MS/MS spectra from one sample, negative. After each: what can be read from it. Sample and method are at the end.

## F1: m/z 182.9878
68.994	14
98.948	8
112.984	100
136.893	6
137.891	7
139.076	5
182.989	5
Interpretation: Likely inorganic or metal-containing ion. This scan alone may not settle the call. The spectrum may be mixed. Elutes at 1778 s. Collision energy 21.5.

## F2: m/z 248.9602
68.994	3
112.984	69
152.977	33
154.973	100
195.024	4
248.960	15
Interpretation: Likely inorganic or metal-containing ion. Elutes at 1779 s. Collision energy 21.5.

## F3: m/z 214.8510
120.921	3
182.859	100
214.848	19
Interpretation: Likely inorganic or metal-containing ion. This scan alone may not settle the call. The spectrum may be mixed. Elutes at 1779 s. Collision energy 21.5.

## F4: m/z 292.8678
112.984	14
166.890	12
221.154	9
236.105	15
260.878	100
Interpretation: Likely inorganic or metal-containing ion. Elutes at 1779 s. Collision energy 21.5.

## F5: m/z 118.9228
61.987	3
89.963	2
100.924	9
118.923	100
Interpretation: Likely inorganic or metal-containing ion. This scan alone may not settle the call. The spectrum may be mixed. Elutes at 1779 s. Collision energy 21.5.

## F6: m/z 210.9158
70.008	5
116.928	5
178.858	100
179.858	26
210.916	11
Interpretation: Likely inorganic or metal-containing ion. The spectrum may be mixed. Elutes at 1779 s. Collision energy 21.5.

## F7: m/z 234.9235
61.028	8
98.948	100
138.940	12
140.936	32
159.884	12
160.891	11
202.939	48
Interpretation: Likely inorganic or metal-containing ion. Elutes at 1780 s. Collision energy 21.5.

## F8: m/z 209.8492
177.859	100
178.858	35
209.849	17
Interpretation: Likely inorganic or metal-containing ion. Elutes at 1780 s. Collision energy 21.5.

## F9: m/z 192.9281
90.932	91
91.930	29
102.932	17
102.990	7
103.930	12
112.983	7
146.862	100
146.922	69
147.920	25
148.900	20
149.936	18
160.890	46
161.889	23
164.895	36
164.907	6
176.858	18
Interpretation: Likely inorganic or metal-containing ion. The spectrum may be mixed. Elutes at 1781 s. Collision energy 21.5.

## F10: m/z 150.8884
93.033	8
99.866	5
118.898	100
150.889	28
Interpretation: Likely inorganic or metal-containing ion. This scan alone may not settle the call. Elutes at 1781 s. Collision energy 21.5.

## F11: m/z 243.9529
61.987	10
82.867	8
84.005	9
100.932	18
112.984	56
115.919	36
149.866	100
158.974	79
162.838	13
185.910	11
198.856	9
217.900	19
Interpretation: Likely inorganic or metal-containing ion. The spectrum may be mixed. Elutes at 1781 s. Collision energy 21.5.

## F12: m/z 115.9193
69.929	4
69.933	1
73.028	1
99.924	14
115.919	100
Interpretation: Likely inorganic or metal-containing ion. This scan alone may not settle the call. Elutes at 1782 s. Collision energy 21.5.

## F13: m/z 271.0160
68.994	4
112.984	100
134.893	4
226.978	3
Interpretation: Likely inorganic or metal-containing ion. Elutes at 1782 s. Collision energy 21.5.

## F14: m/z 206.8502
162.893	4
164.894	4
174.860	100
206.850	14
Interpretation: Likely inorganic or metal-containing ion. Elutes at 1782 s. Collision energy 21.5.

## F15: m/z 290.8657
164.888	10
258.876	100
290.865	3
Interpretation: Likely inorganic or metal-containing ion. This scan alone may not settle the call. Elutes at 1782 s. Collision energy 21.5.

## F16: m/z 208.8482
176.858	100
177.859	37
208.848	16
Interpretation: Likely inorganic or metal-containing ion. Elutes at 1782 s. Collision energy 21.5.

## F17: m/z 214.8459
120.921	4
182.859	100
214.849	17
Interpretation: Likely inorganic or metal-containing ion. This scan alone may not settle the call. The spectrum may be mixed. Elutes at 1782 s. Collision energy 21.5.

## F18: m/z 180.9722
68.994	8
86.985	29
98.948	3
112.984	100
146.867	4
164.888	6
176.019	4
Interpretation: Likely inorganic or metal-containing ion. The spectrum may be mixed. Elutes at 1782 s. Collision energy 21.5.

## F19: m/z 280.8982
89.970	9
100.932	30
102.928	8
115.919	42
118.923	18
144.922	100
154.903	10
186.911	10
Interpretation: Likely inorganic or metal-containing ion. Elutes at 1782 s. Collision energy 21.5.

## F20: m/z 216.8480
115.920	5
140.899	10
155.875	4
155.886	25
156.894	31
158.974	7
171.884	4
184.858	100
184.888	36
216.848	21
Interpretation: Likely inorganic or metal-containing ion. The spectrum may be mixed. Elutes at 1782 s. Collision energy 21.5.

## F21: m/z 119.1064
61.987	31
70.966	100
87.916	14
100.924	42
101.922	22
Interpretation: Likely inorganic or metal-containing ion. This scan alone may not settle the call. The spectrum may be mixed. Elutes at 1783 s. Collision energy 21.5.

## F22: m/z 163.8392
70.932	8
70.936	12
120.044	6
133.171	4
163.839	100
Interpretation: Likely inorganic or metal-containing ion. This scan alone may not settle the call. Elutes at 1783 s. Collision energy 21.5.

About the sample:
Organism or sample type: Solanum lycopersicum
Acquired on: Thermo Q Exactive Plus Orbitrap
Preparation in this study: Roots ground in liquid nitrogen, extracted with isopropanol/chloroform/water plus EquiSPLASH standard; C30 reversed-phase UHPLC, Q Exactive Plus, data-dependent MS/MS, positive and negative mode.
Strain: Moneymaker
Extract: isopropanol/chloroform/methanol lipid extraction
Method: C30 reversed phase, negative mode
Material: roots
Treatment: hypoxia (48 h waterlogging)
Study: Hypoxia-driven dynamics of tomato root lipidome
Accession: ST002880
